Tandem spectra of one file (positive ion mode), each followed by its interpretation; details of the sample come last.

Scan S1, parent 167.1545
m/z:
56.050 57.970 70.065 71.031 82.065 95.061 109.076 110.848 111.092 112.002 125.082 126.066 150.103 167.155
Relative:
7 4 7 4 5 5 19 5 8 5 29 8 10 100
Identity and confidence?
Best ion formula, uncertain: C10H19N2+. Retention 21.5 min.

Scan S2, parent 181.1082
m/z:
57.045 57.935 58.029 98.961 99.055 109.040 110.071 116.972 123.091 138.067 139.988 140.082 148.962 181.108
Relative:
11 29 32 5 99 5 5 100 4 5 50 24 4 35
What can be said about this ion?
Composition C8H13N4O+; not identified further. This ion alone may not settle the call. Retention 21.6 min.

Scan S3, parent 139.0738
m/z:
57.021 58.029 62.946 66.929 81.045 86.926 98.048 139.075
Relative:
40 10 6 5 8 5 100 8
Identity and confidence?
Low-mass fragments fit 81.045 C4H5N2+. Retention 21.7 min.

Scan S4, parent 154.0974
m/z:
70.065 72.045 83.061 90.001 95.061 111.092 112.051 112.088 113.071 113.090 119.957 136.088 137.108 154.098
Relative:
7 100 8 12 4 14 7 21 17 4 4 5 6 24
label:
[C4H8N+ (loss of C3H4N2O)] [C3H6NO+ (loss of C4H6N2)] [C4H7N2+ (loss of C3H5NO)] - [C5H7N2+ (loss of C2H5NO)] [C6H11N2+ (loss of HNCO)] [C4H6N3O+ (loss of C3H6)] [C5H10N3+ (loss of C2H2O)] [C5H9N2O+ (loss of C2H3N)] - - [C7H10N3+ (loss of H2O)] - [C7H12N3O+ (precursor)]
What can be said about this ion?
Ion C7H12N3O+, likely [M+H]+ of C7H11N3O; structure open. Retention 21.7 min.

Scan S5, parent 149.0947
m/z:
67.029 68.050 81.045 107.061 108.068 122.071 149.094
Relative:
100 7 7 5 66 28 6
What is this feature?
Low-mass fragments fit 122.071 C6H8N3+, 107.061 C6H7N2+, 81.045 C4H5N2+. Retention 21.7 min.

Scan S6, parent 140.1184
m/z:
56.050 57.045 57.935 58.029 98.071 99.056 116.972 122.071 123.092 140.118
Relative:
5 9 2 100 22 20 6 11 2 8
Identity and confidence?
Best ion formula, uncertain: C7H14N3+. The call may need more than this one scan. Much of the strong signal is not assigned to this ion. Retention 21.7 min.

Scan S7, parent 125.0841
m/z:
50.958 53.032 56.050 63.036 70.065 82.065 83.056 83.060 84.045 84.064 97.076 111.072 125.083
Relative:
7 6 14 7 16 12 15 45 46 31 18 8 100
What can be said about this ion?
Low-mass fragments fit 97.076 C5H9N2+, 84.045 C4H6NO+, 83.060 C4H7N2+, 82.065 C5H8N+, 70.065 C4H8N+, 56.050 C3H6N+. Often a marker: 84.045 (glutamate or glutamine fragment), 70.065 (proline immonium); isomers are possible. Retention 21.8 min.

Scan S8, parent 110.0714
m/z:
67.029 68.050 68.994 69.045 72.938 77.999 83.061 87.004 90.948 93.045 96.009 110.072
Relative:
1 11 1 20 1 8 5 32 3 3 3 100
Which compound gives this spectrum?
Best ion formula, uncertain: C5H8N3+. Retention 21.8 min.

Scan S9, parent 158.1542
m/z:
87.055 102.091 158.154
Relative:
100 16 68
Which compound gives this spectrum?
Best ion formula, uncertain: C9H20NO+. This scan alone may not settle the call. Much of the strong signal is not assigned to this ion. Retention 21.8 min.

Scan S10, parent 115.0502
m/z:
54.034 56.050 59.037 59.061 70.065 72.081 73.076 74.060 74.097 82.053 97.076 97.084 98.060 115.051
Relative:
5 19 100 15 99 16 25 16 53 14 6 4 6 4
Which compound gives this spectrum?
Best ion formula, uncertain: C4H7N2O2+. Retention 22.0 min.

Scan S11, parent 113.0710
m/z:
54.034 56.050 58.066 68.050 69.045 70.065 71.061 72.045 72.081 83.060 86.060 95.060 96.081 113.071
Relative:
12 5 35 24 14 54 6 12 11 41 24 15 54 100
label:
[C3H4N+ (loss of C2H5NO)] [C3H6N+ (loss of C2H3NO)] [C3H8N+ (loss of C2HNO)] [C4H6N+ (loss of CH3NO)] [C3H5N2+ (loss of C2H4O)] [C4H8N+ (loss of HNCO)] [C3H7N2+ (loss of C2H2O)] [C3H6NO+ (loss of C2H3N)] - [C4H7N2+ (loss of CH2O)] [C4H8NO+ (loss of HCN)] [C5H7N2+ (loss of H2O)] - [C5H9N2O+ (precursor)]
What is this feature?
Ion C5H9N2O+, likely [M+H]+ of C5H8N2O; structure open. Retention 22.1 min.

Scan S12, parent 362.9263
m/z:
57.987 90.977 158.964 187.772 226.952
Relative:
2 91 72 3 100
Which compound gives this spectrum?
Reads as inorganic or metal-containing ion. Retention 22.4 min.

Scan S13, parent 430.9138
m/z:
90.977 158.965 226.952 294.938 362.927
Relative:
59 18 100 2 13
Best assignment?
Reads as inorganic or metal-containing ion. Retention 22.4 min.

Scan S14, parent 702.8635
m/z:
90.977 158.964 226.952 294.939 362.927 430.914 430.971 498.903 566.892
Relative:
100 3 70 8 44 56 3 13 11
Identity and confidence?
Probably not a sample metabolite as such: salt cluster ion, C10H10O20Na11+. Retention 22.5 min.

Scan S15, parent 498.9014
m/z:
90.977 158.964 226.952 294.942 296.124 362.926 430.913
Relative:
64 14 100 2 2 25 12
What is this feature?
Reads as inorganic or metal-containing ion. Retention 22.6 min.

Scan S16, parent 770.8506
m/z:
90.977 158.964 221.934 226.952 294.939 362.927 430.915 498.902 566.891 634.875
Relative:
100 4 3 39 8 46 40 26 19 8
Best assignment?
Probably not a sample metabolite as such: salt cluster ion, C11H7O18F6Na10+. Retention 22.6 min.

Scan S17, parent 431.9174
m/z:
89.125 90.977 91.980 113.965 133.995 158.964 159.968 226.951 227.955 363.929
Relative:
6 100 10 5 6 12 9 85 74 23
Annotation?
Reads as inorganic or metal-containing ion. Retention 22.6 min.

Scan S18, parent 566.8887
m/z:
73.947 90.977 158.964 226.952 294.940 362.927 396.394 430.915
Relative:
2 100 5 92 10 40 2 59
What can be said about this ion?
Reads as inorganic or metal-containing ion. Retention 22.6 min.

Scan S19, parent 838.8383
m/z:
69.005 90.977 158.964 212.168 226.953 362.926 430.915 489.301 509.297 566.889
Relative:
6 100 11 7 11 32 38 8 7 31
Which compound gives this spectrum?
Probably not a sample metabolite as such: salt cluster ion, C12H8O20F6Na11+. Retention 22.6 min.

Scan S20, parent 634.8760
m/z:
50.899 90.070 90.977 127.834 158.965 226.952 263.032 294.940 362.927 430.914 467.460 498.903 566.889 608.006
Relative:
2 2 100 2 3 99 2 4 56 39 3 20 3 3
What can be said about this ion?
Reads as inorganic or metal-containing ion. Retention 22.6 min.

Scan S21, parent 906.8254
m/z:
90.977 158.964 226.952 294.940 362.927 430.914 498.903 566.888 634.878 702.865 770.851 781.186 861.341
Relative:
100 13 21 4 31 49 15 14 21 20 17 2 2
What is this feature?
Probably not a sample metabolite as such: salt cluster ion, C13H13O26Na14+. Retention 22.6 min.

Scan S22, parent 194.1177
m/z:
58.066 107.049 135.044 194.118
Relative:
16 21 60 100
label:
[C3H8N+] [C7H7O+ (loss of C4H9NO)] [C8H7O2+ (loss of C3H9N)] [C11H16NO2+ (precursor)]
Annotation?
[M]+ of C11H16NO2; a weak lead is (4-carboxyphenyl)methyl-trimethylazanium, C[N+](C)(C)Cc1ccc(C(=O)O)cc1 or something close to it. Retention 22.7 min.
Ranked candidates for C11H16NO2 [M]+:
- (4-carboxyphenyl)methyl-trimethylazanium, C[N+](C)(C)Cc1ccc(C(=O)O)cc1, p=35%
- (3-carboxyphenyl)methyl-trimethylazanium, C[N+](C)(C)Cc1cccc(C(=O)O)c1, p=6%
- none of these, p=59%

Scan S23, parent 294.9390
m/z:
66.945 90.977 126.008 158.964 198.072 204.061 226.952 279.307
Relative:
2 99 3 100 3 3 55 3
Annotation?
Reads as inorganic or metal-containing ion. Retention 22.7 min.

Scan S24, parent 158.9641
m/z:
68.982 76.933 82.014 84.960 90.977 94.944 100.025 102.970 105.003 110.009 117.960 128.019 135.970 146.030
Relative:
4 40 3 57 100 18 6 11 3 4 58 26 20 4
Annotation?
Reads as inorganic or metal-containing ion. This scan alone may not settle the call. Retention 22.7 min.

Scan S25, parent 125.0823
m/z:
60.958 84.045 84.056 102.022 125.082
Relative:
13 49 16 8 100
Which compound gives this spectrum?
Best ion formula, uncertain: C5H9N4+. Retention 22.7 min.

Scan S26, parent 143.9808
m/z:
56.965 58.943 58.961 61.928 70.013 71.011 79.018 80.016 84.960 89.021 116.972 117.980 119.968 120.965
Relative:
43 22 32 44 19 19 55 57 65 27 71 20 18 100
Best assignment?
Reads as inorganic or metal-containing ion. Retention 22.8 min.

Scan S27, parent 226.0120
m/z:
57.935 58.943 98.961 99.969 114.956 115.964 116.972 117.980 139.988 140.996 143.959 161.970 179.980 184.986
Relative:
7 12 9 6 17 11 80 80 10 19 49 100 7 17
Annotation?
Reads as inorganic or metal-containing ion. Retention 22.8 min.

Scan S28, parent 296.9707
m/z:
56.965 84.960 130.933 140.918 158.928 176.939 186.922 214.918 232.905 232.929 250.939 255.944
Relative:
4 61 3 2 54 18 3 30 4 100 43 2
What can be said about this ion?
Reads as inorganic or metal-containing ion. Retention 22.8 min.

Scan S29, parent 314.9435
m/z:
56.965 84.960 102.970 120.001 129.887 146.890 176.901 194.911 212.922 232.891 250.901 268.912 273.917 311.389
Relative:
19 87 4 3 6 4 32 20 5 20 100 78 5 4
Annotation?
Reads as inorganic or metal-containing ion. Retention 22.8 min.

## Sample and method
Sample origin: Camellia sinensis
Instrument: Thermo Q-Exactive Focus
This injection: treatment: Liubao tea; factory: Guangxi Wuzhou Maosheng Tea Industry Co. Ltd; material: dark tea leaves; time: 6 years storage
Title: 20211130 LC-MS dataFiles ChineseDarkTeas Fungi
Keywords: Chinese dark teas, fungi
MassIVE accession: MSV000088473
